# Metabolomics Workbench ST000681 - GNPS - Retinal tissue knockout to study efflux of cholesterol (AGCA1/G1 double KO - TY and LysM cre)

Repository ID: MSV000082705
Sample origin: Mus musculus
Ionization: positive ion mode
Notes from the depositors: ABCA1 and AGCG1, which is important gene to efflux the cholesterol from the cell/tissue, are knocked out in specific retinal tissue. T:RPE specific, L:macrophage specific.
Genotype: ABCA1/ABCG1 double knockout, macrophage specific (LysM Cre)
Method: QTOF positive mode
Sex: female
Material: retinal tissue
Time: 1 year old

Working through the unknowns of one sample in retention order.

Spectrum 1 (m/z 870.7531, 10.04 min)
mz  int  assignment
495.4400  15  C31H59O4+
523.4711  19  C33H63O4+
549.4881  8  C35H65O4+
551.5037  8  C35H67O4+
566.8122  4
573.4885  4  C37H65O4+
575.5038  5  C37H67O4+
597.4886  10  C39H65O4+
625.5154  5  C41H69O4+
627.5367  4  C41H71O4+
768.5531  7
768.7045  51
853.7292  6  C55H97O6+ loss of NH3
870.7537  100  C55H100NO6+ precursor
Best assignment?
Ion formula probably C55H100NO6+. Likely class: Glycerolipids. (p = 0.86)

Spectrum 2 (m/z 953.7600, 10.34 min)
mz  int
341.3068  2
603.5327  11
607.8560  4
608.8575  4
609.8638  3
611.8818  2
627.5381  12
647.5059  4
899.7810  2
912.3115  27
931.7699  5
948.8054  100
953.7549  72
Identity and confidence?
Ion formula C61H102NaO6+; adduct and structure open. This ion alone may not settle the call. Some main peaks are unassigned, so the spectrum may be mixed.

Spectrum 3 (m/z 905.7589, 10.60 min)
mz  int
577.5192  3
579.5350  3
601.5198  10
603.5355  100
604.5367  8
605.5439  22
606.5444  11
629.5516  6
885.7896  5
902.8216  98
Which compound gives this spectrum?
Ion C59H101O6+, likely [M+H]+ of C59H100O6; structure open.

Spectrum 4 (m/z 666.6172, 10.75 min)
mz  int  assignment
135.0772  8
147.1178  7
154.1187  6
352.2411  19
352.3585  30  C23H46NO+
369.2491  8
369.3502  100  C27H45+
415.2041  11
415.2215  19
432.2288  5
432.2546  6
432.2774  8
432.3558  5
666.6169  8  C45H80NO2+ precursor
What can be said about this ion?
Ion formula probably C45H80NO2+. Likely class: Steroids and steroid derivatives. (p = 0.75)

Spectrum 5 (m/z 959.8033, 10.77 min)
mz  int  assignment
633.5869  2
653.5522  3
872.7833  4
879.8250  4
883.7767  100  C57H103O6+ loss of C4H5Na
954.8436  22
959.8049  37  C61H108NaO6+ precursor
Identity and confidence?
Ion formula probably C61H108NaO6+.

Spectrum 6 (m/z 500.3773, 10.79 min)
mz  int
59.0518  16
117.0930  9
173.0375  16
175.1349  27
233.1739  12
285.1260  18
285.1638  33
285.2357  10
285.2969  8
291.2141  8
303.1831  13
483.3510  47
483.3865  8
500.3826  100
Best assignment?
Neutral losses: NH3 to 483.3510.

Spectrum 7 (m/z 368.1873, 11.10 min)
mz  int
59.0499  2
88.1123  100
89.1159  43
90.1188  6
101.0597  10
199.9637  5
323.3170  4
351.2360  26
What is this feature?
By mass alone: 101.0597 C5H9O2+, 88.1123 C5H14N+.

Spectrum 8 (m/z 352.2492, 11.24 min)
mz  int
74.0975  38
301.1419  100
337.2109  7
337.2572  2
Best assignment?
Ion formula C20H34NO4+; adduct and structure open. This scan alone may not settle the call. Some main peaks are unassigned, so the spectrum may be mixed.

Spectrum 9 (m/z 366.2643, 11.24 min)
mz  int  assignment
88.1125  100  C5H14N+
301.1415  17
352.2412  2
352.3562  5
366.2660  18  C21H36NO4+ precursor
Which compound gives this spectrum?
Ion formula probably C21H36NO4+. This scan alone may not settle the call. (p = 0.90).
Possible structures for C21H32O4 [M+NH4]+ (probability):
- 0.21 CC(=O)C1(O)CCC2C3CCC4CC(O)CCC4(C)C3C(=O)CC21C
- 0.79 other

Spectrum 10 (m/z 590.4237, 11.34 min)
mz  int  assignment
133.0868  3
147.0814  1
165.0906  1  C10H13O2+
177.1112  2
209.1142  1
247.2059  2  C17H27O+
291.2328  5  C19H31O2+
335.2586  1
427.3018  2
441.3235  1
447.2585  3  C22H39O9+ loss of C9H21N
573.4006  21  C31H57O9+ loss of NH3
588.5596  1
590.4288  100  C31H60NO9+ precursor
Best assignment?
Tentatively CCCCCCCCCc1ccc(OCCOCCOCCOCCOCCOCCOCCOCCO)cc1 or a related isomer (C31H56O9, [M+NH4]+). Likely class: Phenol ethers. (p = 0.52).
Possible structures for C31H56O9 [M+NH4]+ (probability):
- 0.25 CCCCCCCCCc1ccc(OCCOCCOCCOCCOCCOCCOCCOCCO)cc1
- 0.11 CCCCCCC(C)(C)c1ccc(OCCOCCOCCOCCOCCOCCOCCOCCO)cc1
- 0.04 CCCCC(CCCC)c1ccc(OCCOCCOCCOCCOCCOCCOCCOCCO)cc1
- 0.04 CCC(C)CCC(CC)c1ccc(OCCOCCOCCOCCOCCOCCOCCOCCO)cc1
- 0.56 other

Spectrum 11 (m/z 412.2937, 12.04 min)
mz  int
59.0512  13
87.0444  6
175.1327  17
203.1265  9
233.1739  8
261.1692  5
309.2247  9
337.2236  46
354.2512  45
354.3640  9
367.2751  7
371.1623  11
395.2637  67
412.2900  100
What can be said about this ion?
By mass alone: 87.0444 C4H7O2+.

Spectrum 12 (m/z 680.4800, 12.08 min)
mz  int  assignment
439.2036  5  C26H32O4P+
495.2661  19  C30H40O4P+ loss of C12H27N
551.3317  23
607.3912  31  C38H56O4P+ loss of C4H11N
663.4563  100  C42H64O4P+ loss of NH3
What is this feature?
[M+NH4]+ of C42H63O4P, probably Tris(2,4-di-tert-butylphenyl)phosphate, CC(C)(C)c1ccc(OP(=O)(Oc2ccc(C(C)(C)C)cc2C(C)(C)C)Oc2ccc(C(C)(C)C)cc2C(C)(C)C)c(C(C)(C)C)c1. (p = 0.73).
Possible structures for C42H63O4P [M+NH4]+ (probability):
- 0.73 Tris(2,4-di-tert-butylphenyl)phosphate, CC(C)(C)c1ccc(OP(=O)(Oc2ccc(C(C)(C)C)cc2C(C)(C)C)Oc2ccc(C(C)(C)C)cc2C(C)(C)C)c(C(C)(C)C)c1
- 0.04 tris(3,5-ditert-butylphenyl) phosphate, CC(C)(C)c1cc(OP(=O)(Oc2cc(C(C)(C)C)cc(C(C)(C)C)c2)Oc2cc(C(C)(C)C)cc(C(C)(C)C)c2)cc(C(C)(C)C)c1
- 0.23 other

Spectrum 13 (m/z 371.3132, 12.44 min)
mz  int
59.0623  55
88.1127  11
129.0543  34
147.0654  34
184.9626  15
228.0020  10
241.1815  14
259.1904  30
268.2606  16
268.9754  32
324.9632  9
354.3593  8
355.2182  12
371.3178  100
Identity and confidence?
By mass alone: 88.1127 C5H14N+.

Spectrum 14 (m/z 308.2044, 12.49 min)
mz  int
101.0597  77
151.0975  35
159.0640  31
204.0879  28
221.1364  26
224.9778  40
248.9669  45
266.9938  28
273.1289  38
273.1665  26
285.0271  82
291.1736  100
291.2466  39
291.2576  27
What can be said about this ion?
Neutral losses: H2O + NH3 to 273.1665. By mass alone: 101.0597 C5H9O2+.

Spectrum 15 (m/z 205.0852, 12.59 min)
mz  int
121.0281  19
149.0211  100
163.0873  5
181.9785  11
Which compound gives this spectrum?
Ion formula probably C12H13O3+. This scan alone may not settle the call. Some main peaks are unassigned, so the spectrum may be mixed.

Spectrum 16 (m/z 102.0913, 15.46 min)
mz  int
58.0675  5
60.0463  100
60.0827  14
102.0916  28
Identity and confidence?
Ion formula probably C5H12NO+. Some main peaks are unassigned, so the spectrum may be mixed.
